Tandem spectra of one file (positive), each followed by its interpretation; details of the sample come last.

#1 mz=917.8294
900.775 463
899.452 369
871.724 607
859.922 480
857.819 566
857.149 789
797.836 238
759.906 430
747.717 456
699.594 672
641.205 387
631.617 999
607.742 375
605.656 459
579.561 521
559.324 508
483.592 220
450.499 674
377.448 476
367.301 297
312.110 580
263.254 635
Composition C57H109N2O6+; not identified further. Another ion of the same compound would help confirm this. Observed at 28.2 min.

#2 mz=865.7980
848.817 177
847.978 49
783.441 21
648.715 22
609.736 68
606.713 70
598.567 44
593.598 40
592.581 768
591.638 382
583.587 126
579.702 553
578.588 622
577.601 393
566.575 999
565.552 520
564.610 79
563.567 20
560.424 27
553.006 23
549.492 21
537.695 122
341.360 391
Tentative composition C53H105N2O6+. A better scan would help confirm this. Observed at 28.3 min.

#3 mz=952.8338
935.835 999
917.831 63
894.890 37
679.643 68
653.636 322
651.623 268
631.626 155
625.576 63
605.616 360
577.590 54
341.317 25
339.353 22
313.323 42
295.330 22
Tentative composition C61H110NO6+. Likely class: Glycerolipids. Observed at 28.1 min.
Peak assignments: 935.835 = C61H109NO5+•

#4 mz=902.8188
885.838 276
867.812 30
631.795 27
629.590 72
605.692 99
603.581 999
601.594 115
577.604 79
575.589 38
Tentative composition C57H108NO6+. Observed at 28.3 min.

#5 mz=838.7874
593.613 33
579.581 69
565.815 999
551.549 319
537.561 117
Tentative composition C52H104NO6+. Some main peaks are unassigned, so the spectrum may be mixed. Observed at 28.4 min.

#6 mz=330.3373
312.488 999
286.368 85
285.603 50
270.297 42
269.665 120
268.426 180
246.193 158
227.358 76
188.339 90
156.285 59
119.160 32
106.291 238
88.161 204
Composition C20H44NO2+; not identified further. Some main peaks are unassigned, so the spectrum may be mixed. Observed at 28.4 min.

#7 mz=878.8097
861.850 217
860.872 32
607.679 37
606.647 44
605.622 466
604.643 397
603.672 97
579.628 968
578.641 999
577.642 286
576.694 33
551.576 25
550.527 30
Tentative composition C55H106NO6+. The selected precursor is its M+2 isotope peak. Observed at 28.2 min.

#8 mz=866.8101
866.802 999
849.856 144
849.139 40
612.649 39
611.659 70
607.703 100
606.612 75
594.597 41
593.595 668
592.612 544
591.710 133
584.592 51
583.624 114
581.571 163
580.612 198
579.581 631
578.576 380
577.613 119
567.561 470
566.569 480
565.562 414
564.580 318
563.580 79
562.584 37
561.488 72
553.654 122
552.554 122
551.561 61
Composition C54H106NO6+; not identified further. The selected precursor is its M+2 isotope peak. Observed at 28.5 min.

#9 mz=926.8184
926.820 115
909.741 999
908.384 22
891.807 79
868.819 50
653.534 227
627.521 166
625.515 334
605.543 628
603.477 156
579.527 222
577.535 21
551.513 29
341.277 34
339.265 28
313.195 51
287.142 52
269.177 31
Composition C59H108NO6+; not identified further. Observed at 28.1 min.

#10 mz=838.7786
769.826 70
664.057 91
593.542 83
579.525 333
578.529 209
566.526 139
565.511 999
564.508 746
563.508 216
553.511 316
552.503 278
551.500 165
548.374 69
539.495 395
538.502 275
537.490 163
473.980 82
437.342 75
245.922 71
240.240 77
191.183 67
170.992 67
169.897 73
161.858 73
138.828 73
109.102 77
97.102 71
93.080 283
Tentative composition C52H102NO6+. The selected precursor is its M+2 isotope peak. Observed at 28.1 min.

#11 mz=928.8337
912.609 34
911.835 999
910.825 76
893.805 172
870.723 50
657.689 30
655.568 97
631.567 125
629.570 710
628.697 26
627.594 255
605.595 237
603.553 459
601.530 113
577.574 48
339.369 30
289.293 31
Composition C59H110NO6+; not identified further. Observed at 28.4 min.

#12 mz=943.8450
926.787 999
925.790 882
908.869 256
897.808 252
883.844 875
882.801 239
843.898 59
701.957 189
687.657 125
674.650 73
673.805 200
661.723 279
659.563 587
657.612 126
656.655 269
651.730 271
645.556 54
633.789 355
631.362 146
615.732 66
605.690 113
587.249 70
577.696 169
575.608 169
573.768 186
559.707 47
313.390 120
Tentative composition C59H111N2O6+. Another ion of the same compound would help confirm this. Observed at 28.2 min.

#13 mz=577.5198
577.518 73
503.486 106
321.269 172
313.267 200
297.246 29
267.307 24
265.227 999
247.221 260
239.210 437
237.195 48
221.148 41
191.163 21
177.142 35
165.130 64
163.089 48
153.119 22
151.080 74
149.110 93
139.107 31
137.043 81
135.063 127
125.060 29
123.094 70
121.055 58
Composition C37H69O4+; not identified further. A better scan would help confirm this. Some main peaks are unassigned, so the spectrum may be mixed. Observed at 28.3 min.

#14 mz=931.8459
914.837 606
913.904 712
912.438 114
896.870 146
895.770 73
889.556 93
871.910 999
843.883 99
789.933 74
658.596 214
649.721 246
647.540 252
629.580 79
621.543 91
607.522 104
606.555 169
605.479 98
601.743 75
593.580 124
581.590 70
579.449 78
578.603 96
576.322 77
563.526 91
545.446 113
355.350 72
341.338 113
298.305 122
Tentative composition C58H111N2O6+. Another ion of the same compound would help confirm this. Observed at 28.5 min.

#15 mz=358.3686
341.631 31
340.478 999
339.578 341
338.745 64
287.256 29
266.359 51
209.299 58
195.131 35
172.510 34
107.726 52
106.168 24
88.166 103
Composition C22H48NO2+; not identified further. Observed at 28.1 min.

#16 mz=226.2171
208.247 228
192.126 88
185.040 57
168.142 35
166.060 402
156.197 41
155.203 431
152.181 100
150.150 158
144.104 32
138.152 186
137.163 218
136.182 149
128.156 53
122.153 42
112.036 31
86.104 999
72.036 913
Tentative composition C14H28NO+. A better scan would help confirm this. Some main peaks are unassigned, so the spectrum may be mixed. Observed at 28.1 min.

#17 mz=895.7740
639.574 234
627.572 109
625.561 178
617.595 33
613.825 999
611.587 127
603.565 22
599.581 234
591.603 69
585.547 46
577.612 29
Composition C56H104NaO6+; not identified further. A better scan would help confirm this. Observed at 28.5 min.

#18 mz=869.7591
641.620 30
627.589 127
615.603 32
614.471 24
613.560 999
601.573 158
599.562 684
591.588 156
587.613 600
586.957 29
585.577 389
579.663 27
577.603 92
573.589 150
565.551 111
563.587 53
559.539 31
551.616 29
Tentative composition C56H101O6+. A better scan would help confirm this. Observed at 28.5 min.

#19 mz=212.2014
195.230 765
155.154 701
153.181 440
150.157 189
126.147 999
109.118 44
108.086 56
Tentative composition C13H26NO+. Some main peaks are unassigned, so the spectrum may be mixed. Observed at 28.1 min.

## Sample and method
Source: Homo sapiens
MS platform: LTQ Orbitrap Velos
Strain: HEK293T
Material: cells
Time: 48 h
Treatment: viral protein E plasmid
Dataset: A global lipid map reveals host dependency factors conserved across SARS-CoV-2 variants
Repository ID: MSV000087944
